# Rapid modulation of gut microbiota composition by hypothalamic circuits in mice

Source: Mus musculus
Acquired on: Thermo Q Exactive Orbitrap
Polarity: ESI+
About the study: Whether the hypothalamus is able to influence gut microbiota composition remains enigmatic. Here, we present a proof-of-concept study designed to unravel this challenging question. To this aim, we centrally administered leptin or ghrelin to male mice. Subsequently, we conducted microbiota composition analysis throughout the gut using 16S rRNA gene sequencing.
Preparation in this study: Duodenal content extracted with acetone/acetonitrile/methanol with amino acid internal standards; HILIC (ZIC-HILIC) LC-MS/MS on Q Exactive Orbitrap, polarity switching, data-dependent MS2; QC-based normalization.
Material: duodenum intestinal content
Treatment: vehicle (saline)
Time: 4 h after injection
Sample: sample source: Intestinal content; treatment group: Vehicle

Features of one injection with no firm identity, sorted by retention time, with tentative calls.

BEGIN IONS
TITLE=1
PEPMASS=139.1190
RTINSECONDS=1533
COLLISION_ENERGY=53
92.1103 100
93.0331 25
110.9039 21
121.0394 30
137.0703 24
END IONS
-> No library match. No formula scored well.

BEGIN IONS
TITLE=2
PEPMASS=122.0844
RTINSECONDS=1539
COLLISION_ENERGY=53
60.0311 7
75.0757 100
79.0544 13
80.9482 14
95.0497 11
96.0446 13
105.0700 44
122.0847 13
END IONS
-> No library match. No formula scored well. Fragments with one fitting formula: 79.0544 C6H7+. The spectrum may be mixed.

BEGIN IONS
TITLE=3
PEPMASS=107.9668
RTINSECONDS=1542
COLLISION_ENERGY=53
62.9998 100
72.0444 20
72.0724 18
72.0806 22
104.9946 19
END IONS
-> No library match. No formula scored well.

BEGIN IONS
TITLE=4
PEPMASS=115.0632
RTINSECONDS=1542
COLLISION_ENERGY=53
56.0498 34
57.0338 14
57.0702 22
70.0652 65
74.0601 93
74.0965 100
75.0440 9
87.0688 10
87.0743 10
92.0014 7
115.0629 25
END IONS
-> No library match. No formula scored well. Fragments with one fitting formula: 75.0440 C3H7O2+, 74.0601 C3H8NO+, 70.0652 C4H8N+, 57.0702 C4H9+, 57.0338 C3H5O+, 56.0498 C3H6N+. The spectrum may be mixed.

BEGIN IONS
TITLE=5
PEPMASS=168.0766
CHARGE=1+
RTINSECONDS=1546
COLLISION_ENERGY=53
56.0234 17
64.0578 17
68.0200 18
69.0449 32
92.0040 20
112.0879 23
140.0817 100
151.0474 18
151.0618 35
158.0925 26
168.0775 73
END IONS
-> The ion is C7H10N3O2+. A better scan would help confirm this. (p = 0.97).
Fragment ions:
69.0449 C3H5N2+ loss of C4H5NO2
112.0879 C5H10N3+ loss of C2O2
140.0817 C6H10N3O+ loss of CO
168.0775 precursor

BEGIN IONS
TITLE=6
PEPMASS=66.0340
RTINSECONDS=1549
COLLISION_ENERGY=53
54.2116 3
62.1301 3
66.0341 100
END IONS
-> Ion formula probably C4H4N+. Another ion of the same compound would help confirm this.

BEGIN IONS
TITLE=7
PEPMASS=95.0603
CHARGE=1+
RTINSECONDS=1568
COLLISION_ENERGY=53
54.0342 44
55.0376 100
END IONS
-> The ion is C5H7N2+. Much of the strong signal is not assigned to this ion.

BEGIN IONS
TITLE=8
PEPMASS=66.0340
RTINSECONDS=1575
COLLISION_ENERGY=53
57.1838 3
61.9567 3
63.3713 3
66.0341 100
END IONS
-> Ion formula probably C4H4N+. Another ion of the same compound would help confirm this.

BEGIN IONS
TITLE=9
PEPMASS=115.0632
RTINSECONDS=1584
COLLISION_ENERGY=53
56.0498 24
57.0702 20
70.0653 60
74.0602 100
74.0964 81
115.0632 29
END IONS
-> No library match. No formula scored well. Fragments with one fitting formula: 74.0602 C3H8NO+, 70.0653 C4H8N+, 57.0702 C4H9+, 56.0498 C3H6N+. The spectrum may be mixed.

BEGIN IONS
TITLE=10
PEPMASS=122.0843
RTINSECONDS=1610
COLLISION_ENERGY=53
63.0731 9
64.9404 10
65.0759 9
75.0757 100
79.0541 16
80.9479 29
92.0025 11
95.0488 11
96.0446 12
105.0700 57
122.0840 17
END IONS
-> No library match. No formula scored well. Fragments with one fitting formula: 79.0541 C6H7+. The spectrum may be mixed.

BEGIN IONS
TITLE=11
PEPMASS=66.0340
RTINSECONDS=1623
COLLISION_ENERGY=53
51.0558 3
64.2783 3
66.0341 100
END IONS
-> Ion formula probably C4H4N+. Another ion of the same compound would help confirm this.

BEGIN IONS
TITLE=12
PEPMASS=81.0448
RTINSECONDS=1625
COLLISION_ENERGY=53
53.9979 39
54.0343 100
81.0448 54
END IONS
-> C4H5N2+; most likely C4H4N2 as [M+H]+. No structure assigned. (p = 0.77).
Chance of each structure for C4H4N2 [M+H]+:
Pyrimidine, c1cncnc1 0.37
Pyrazine, c1cnccn1 0.17
Pyridazine, c1ccnnc1 0.06
something else 0.40
Fragment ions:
54.0343 C3H4N+ loss of HCN
81.0448 precursor

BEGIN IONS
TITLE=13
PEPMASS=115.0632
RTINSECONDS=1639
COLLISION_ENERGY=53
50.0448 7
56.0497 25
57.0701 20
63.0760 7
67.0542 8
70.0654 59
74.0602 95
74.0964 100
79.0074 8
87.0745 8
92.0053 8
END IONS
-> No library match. No formula scored well. Fragments with one fitting formula: 74.0602 C3H8NO+, 70.0654 C4H8N+, 67.0542 C5H7+, 57.0701 C4H9+, 56.0497 C3H6N+. The spectrum may be mixed.

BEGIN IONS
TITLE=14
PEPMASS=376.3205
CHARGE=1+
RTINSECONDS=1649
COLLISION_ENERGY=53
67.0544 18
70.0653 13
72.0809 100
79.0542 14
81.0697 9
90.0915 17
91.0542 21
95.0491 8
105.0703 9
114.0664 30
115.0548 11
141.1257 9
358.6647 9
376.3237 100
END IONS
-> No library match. No formula scored well. Fragments with one fitting formula: 115.0548 C9H7+, 114.0664 C4H8N3O+, 105.0703 C8H9+, 95.0491 C6H7O+, 91.0542 C7H7+, 90.0915 C4H12NO+, 81.0697 C6H9+, 79.0542 C6H7+, 72.0809 C4H10N+, 70.0653 C4H8N+, 67.0544 C5H7+.

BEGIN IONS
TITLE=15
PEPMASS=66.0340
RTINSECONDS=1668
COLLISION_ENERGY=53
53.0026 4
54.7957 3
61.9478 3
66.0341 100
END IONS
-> Ion formula probably C4H4N+. Another ion of the same compound would help confirm this.

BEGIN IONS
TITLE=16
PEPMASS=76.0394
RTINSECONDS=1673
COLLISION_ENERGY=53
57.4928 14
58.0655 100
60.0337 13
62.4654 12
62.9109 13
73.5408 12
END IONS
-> Ion formula probably C2H6NO2+. Much of the strong signal is not assigned to this ion.

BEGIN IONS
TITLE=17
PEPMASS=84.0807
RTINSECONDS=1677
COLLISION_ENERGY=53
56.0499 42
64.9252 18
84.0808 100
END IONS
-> The ion is C5H10N+. A better scan would help confirm this. (p = 0.98) The spectrum may be mixed.
Chance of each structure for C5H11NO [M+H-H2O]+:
N-Butylformamide, CCCCNC=O 0.25
Isovaleramide, CC(C)CC(N)=O 0.09
N-Isobutylformamide, CC(C)CNC=O 0.06
N-propylacetamide, CCCNC(C)=O 0.04
Pentanamide, CCCCC(N)=O 0.04
something else 0.52
Fragment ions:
56.0499 C3H6N+ loss of C2H4
84.0808 precursor

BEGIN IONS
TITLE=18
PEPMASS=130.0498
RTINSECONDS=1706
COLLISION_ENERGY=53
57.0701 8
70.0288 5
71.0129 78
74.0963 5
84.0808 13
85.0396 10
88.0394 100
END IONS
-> C5H8NO3+; most likely C5H7NO3 as [M+H]+. No structure assigned. (p = 0.88) The spectrum may be mixed.
Fragment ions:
70.0288 C3H4NO+ loss of C2H4O2
71.0129 C3H3O2+ loss of C2H5NO
88.0394 C3H6NO2+ loss of C2H2O

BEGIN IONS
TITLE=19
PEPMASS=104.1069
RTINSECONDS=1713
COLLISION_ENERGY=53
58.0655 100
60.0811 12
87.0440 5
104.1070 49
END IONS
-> [M]+ of C5H14NO; a weak lead is Choline, C[N+](C)(C)CCO or something close to it. Class: Organonitrogen compounds. (p = 0.62) The spectrum may be mixed.
Chance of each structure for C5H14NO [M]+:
Choline, C[N+](C)(C)CCO 0.46
something else 0.54
Fragment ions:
58.0655 C3H8N+ loss of C2H6O
60.0811 C3H10N+ loss of C2H4O
104.1070 precursor

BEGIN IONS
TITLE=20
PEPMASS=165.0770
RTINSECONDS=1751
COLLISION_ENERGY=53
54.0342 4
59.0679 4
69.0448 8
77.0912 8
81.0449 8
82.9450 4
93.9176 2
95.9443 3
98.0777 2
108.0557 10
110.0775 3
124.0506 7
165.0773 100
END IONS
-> Ion formula probably C7H9N4O+. Class: Imidazopyrimidines. (p = 0.84).
Fragment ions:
54.0342 C3H4N+ loss of C4H5N3O
69.0448 C3H5N2+ loss of C4H4N2O
81.0449 C4H5N2+ loss of C3H4N2O
108.0557 C5H6N3+ loss of C2H3NO
124.0506 C5H6N3O+ loss of C2H3N
165.0773 precursor

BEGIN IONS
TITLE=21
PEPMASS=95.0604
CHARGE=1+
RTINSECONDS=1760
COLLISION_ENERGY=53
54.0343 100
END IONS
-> The ion is C5H7N2+. (p = 1.00).
Fragment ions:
54.0343 C3H4N+ loss of C2H3N

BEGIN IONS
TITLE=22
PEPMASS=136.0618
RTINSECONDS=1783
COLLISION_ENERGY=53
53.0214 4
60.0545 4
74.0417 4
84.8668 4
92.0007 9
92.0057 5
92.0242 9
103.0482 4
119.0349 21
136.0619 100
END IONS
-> The ion is C5H6N5+. A better scan would help confirm this.

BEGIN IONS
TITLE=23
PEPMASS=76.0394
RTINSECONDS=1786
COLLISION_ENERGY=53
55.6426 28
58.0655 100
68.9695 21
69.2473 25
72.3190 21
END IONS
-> Ion formula probably C2H6NO2+. A better scan would help confirm this. Much of the strong signal is not assigned to this ion.

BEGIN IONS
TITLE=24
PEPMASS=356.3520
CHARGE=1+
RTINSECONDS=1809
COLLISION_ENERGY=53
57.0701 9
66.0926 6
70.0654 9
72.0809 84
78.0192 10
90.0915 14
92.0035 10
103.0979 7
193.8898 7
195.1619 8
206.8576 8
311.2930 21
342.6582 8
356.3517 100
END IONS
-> The ion is C22H46NO2+. A better scan would help confirm this. (p = 0.97).
Chance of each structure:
dec-9-enyl dodecanoate, C=CCCCCCCCCOC(=O)CCCCCCCCCCC as [M+NH4]+ 0.11
N,N-dimethyl-2-[(5-tridecyloxolan-2-yl)methoxy]ethanamine, CCCCCCCCCCCCCC1CCC(COCCN(C)C)O1 as [M+H]+ 0.07
2-(dimethylamino)ethyl octadecanoate, CCCCCCCCCCCCCCCCCC(=O)OCCN(C)C as [M+H]+ 0.03
something else 0.79
Fragment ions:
57.0701 C4H9+
70.0654 C4H8N+
72.0809 C4H10N+
90.0915 C4H12NO+
356.3517 precursor

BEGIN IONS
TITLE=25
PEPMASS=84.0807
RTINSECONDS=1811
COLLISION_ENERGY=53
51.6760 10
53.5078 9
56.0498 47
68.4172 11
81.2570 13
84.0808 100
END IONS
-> The ion is C5H10N+. A better scan would help confirm this. (p = 0.98) The spectrum may be mixed.
Chance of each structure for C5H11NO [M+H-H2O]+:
Isovaleramide, CC(C)CC(N)=O 0.18
N-Butylformamide, CCCCNC=O 0.04
something else 0.78
Fragment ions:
56.0498 C3H6N+ loss of C2H4
84.0808 precursor

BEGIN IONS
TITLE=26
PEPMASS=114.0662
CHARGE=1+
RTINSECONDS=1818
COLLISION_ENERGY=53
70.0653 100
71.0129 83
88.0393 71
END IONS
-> C4H8N3O+; most likely C4H7N3O as [M+H]+. No structure assigned.

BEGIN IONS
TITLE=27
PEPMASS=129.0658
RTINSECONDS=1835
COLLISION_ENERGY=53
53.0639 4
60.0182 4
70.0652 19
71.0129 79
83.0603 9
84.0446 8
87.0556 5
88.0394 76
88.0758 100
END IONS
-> The ion is C5H9N2O2+. Class: Carboxylic acids and derivatives. (p = 1.00).
Fragment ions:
70.0652 C4H8N+ loss of CHNO2
71.0129 C3H3O2+ loss of C2H6N2
83.0603 C4H7N2+ loss of CH2O2
84.0446 C4H6NO+ loss of CH3NO
87.0556 C3H7N2O+ loss of C2H2O
88.0394 C3H6NO2+ loss of C2H3N

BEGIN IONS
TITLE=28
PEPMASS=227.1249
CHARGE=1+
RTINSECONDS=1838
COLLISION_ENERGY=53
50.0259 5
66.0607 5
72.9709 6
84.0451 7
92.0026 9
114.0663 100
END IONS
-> The ion is C8H15N6O2+. A better scan would help confirm this. (p = 0.96).
Fragment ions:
84.0451 C4H6NO+ loss of C4H9N5O
114.0663 C4H8N3O+ loss of C4H7N3O

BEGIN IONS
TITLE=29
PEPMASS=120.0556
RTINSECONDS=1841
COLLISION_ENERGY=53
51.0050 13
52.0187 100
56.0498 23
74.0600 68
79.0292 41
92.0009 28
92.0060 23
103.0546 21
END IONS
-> The ion is C6H6N3+. A better scan would help confirm this. The spectrum may be mixed.
